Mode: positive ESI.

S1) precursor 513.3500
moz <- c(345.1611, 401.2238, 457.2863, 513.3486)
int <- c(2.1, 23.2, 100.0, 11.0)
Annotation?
Tentative composition C32H50O3P+. RT 43.5 min.
Candidates for C32H49O3P [M+H]+, with the chance of each: CC(C)COp1oc2c(C(C)(C)C)cc(C(C)(C)C)cc2c2cc(C(C)(C)C)cc(C(C)(C)C)c2o1 (0.12); CCCCOp1oc2c(C(C)(C)C)cc(C(C)(C)C)cc2c2cc(C(C)(C)C)cc(C(C)(C)C)c2o1 (in silico) (0.08); CC(C)COp1oc2c(CC(C)C)cc(CC(C)C)cc2c2cc(CC(C)C)cc(CC(C)C)c2o1 (0.04); not listed (0.76)
Peaks: m/z 401.2238 C24H34O3P+ loss of C8H16; m/z 457.2863 C28H42O3P+ loss of C4H8; m/z 513.3486 C32H50O3P+ precursor

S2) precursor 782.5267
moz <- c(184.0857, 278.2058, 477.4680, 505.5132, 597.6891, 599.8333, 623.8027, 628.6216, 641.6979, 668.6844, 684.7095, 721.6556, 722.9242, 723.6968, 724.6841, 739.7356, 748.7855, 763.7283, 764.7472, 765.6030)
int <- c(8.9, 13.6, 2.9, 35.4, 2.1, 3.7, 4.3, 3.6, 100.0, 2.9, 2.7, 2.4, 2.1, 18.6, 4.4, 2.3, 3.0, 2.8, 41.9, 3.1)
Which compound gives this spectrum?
Tentative composition C43H77NO9P+. A better scan would help confirm this. Much of the strong signal is not assigned to this ion. RT 44.9 min.

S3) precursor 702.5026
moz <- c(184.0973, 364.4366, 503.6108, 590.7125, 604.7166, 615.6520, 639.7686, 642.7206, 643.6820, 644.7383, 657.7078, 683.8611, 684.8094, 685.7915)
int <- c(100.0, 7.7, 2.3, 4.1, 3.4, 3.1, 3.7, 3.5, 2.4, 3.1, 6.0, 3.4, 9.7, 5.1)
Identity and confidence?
Ion C38H73NO8P+, likely [M+H]+ of C38H72NO8P; structure open. A better scan would help confirm this. RT 43.6 min.
Peaks: m/z 184.0973 C9H14NO3+

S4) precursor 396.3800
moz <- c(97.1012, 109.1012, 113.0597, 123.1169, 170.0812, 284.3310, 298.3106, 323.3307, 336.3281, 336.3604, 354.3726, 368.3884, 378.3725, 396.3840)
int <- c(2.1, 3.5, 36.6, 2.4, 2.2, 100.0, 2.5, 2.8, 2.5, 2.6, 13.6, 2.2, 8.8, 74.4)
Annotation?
Tentative composition C25H50NO2+. RT 43.4 min.
Peaks: m/z 113.0597 C6H9O2+; m/z 284.3310 C19H42N+ loss of C6H8O2; m/z 354.3726 C23H48NO+ loss of C2H2O; m/z 378.3725 C25H48NO+ loss of H2O; m/z 396.3840 C25H50NO2+ precursor

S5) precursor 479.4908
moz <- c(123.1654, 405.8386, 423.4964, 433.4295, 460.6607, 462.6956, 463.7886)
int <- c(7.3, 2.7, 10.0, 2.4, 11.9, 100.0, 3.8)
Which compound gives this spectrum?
The ion is C31H63N2O+. A better scan would help confirm this. Much of the strong signal is not assigned to this ion. RT 43.5 min.

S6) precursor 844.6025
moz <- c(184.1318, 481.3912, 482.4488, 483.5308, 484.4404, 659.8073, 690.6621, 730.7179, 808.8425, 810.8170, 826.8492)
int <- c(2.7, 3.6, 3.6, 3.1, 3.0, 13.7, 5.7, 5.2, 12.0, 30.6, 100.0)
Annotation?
Tentative composition C46H87NO10P+. A better scan would help confirm this. Much of the strong signal is not assigned to this ion. RT 44.4 min.

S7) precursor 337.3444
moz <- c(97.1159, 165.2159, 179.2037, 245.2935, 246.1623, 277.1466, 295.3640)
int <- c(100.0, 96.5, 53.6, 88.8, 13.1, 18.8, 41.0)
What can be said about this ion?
The ion is C23H45O+. A better scan would help confirm this. Much of the strong signal is not assigned to this ion. RT 43.0 min.

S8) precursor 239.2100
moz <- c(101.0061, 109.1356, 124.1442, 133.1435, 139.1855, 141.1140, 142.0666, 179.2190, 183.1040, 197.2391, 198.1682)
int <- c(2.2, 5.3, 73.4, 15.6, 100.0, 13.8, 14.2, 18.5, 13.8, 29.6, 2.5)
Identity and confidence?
The ion is C14H27N2O+. A better scan would help confirm this. Much of the strong signal is not assigned to this ion. RT 43.2 min.

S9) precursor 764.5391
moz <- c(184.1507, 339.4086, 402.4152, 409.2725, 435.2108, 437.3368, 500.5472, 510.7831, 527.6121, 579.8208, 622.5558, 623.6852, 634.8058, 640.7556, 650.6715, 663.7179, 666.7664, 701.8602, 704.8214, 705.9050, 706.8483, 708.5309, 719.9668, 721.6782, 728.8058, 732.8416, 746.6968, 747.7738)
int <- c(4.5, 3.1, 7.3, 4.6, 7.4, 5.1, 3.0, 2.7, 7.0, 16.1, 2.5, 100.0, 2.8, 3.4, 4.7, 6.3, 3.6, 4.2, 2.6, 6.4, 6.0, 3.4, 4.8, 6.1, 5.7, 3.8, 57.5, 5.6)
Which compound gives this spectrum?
Tentative composition C40H79NO10P+. A better scan would help confirm this. Much of the strong signal is not assigned to this ion. RT 43.3 min.

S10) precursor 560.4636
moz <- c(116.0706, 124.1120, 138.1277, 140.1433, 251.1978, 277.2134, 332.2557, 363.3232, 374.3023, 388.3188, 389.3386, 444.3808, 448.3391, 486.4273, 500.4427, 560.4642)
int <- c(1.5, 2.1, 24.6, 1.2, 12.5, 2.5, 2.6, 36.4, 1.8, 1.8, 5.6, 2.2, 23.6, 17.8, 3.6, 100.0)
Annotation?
Tentative composition C33H63NNaO4+. RT 45.3 min.
Candidates for C33H63NO4 [M+Na]+, with the chance of each: CCCCCCCCCCCCCCCCCCCCCC(=O)OC1CC(C)(C)N(OC(C)=O)C(C)(C)C1 (in silico) (0.14); not listed (0.86)
Peaks: m/z 116.0706 C5H10NO2+; m/z 124.1120 C8H14N+; m/z 138.1277 C9H16N+; m/z 251.1978 C14H28NaO2+; m/z 277.2134 C16H30NaO2+; m/z 332.2557 C19H35NNaO2+; m/z 374.3023 C22H41NNaO2+ loss of C11H22O2; m/z 388.3188 C23H43NNaO2+ loss of C10H20O2; m/z 444.3808 C27H51NNaO2+ loss of C6H12O2; m/z 448.3391 C25H47NNaO4+ loss of C8H16; m/z 500.4427 C31H59NNaO2+ loss of C2H4O2; m/z 560.4642 C33H63NNaO4+ precursor

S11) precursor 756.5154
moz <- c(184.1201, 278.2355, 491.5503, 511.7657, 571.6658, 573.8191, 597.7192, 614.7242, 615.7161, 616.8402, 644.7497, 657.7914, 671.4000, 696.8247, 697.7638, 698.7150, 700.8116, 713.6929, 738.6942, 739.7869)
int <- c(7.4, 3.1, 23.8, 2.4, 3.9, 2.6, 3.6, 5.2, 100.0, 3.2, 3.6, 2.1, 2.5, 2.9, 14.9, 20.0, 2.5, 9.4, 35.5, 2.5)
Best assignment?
Tentative composition C41H75NO9P+. A better scan would help confirm this. Much of the strong signal is not assigned to this ion. RT 43.8 min.

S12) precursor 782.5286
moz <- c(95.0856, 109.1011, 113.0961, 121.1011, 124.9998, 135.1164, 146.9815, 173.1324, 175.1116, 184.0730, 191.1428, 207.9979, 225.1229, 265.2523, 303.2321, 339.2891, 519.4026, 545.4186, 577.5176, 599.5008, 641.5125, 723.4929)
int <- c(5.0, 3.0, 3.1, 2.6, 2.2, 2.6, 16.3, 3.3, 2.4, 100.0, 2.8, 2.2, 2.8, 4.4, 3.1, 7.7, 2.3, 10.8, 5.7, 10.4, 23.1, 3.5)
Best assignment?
Tentative composition C43H77NO9P+. Likely class: Glycerophospholipids. RT 43.8 min.
Peaks: m/z 95.0856 C7H11+; m/z 184.0730 C5H15NO4P+; m/z 265.2523 C18H33O+; m/z 339.2891 C21H39O3+; m/z 545.4186 C34H57O5+; m/z 577.5176 C37H69O4+; m/z 599.5008 C39H67O4+ loss of C4H10NO5P

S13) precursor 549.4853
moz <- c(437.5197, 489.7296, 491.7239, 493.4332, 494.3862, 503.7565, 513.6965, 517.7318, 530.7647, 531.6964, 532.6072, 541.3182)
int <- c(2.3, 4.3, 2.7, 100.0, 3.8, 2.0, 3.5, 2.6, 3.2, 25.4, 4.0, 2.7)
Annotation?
Tentative composition C35H65O4+. A better scan would help confirm this. Much of the strong signal is not assigned to this ion. RT 44.2 min.

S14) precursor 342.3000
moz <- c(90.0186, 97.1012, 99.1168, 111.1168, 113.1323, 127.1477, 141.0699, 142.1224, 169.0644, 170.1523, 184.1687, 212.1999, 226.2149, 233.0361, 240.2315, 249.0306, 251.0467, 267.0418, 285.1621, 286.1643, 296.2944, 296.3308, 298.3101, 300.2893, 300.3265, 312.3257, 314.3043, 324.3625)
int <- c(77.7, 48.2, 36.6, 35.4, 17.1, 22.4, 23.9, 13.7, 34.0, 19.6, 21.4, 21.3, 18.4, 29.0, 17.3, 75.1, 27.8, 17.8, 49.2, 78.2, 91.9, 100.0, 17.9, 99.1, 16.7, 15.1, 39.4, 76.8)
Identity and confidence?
Ion C20H40NO3+, likely [M+H]+ of C20H39NO3; structure open. Likely class: Carboxylic acids and derivatives. RT 45.2 min.
Peaks: m/z 90.0186 C2H4NO3+; m/z 97.1012 C7H13+; m/z 99.1168 C7H15+; m/z 111.1168 C8H15+; m/z 113.1323 C8H17+; m/z 127.1477 C9H19+; m/z 142.1224 C8H16NO+; m/z 184.1687 C11H22NO+ loss of C9H18O2; m/z 212.1999 C13H26NO+ loss of C7H14O2; m/z 226.2149 C14H28NO+ loss of C6H12O2; m/z 240.2315 C15H30NO+ loss of C5H10O2; m/z 296.2944 C19H38NO+ loss of CH2O2; m/z 298.3101 C19H40NO+ loss of CO2; m/z 300.2893 C18H38NO2+ loss of C2H2O; m/z 314.3043 C19H40NO2+ loss of CO

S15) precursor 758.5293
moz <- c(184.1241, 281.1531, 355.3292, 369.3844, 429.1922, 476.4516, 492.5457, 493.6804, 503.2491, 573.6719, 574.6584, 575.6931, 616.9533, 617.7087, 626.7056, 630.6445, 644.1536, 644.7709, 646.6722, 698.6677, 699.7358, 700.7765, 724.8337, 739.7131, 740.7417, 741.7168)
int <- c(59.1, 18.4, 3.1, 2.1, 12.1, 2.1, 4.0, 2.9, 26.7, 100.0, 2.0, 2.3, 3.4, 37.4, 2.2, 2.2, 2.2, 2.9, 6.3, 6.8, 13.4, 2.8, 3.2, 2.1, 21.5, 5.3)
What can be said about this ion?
Tentative composition C41H77NO9P+. This ion alone may not settle the call. Much of the strong signal is not assigned to this ion. RT 44.1 min.

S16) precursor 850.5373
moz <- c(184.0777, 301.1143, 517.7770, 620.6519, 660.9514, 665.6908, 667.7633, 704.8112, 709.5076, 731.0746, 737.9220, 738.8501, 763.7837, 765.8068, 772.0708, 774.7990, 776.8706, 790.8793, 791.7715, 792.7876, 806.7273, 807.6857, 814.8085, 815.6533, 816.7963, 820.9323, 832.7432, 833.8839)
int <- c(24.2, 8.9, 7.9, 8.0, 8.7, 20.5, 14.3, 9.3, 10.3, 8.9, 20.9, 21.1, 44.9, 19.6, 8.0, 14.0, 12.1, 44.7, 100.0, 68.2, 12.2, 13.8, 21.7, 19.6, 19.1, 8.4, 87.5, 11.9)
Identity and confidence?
Tentative composition C50H77NO8P+. Much of the strong signal is not assigned to this ion. RT 44.3 min.

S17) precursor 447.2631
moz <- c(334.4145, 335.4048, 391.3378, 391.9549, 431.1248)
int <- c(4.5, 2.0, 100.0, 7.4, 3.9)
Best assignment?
Tentative composition C26H40O4P+. A better scan would help confirm this. Much of the strong signal is not assigned to this ion. RT 43.4 min.

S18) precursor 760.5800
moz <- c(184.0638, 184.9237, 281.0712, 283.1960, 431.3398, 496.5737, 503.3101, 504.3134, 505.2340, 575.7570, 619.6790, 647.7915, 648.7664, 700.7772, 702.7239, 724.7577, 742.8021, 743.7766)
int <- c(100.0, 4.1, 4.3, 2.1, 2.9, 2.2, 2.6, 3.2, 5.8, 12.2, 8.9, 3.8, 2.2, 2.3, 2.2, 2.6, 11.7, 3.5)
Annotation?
Tentative composition C42H83NO8P+. RT 44.5 min.

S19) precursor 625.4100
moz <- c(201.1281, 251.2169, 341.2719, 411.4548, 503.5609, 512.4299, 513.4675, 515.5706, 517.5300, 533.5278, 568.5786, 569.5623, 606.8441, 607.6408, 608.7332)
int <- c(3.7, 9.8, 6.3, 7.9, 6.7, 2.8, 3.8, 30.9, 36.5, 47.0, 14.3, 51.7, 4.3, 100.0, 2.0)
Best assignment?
Tentative composition C38H57O7+. This ion alone may not settle the call. Much of the strong signal is not assigned to this ion. RT 45.4 min.

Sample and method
Species: Homo sapiens
Instrument: LTQ Orbitrap Velos
Run details: material: primary human airway epithelial cells; method: lipidomics LC-MS/MS positive mode, HSS T3 column, LTQ Orbitrap Velos; treatment: mock infection; time: 12 h
Study: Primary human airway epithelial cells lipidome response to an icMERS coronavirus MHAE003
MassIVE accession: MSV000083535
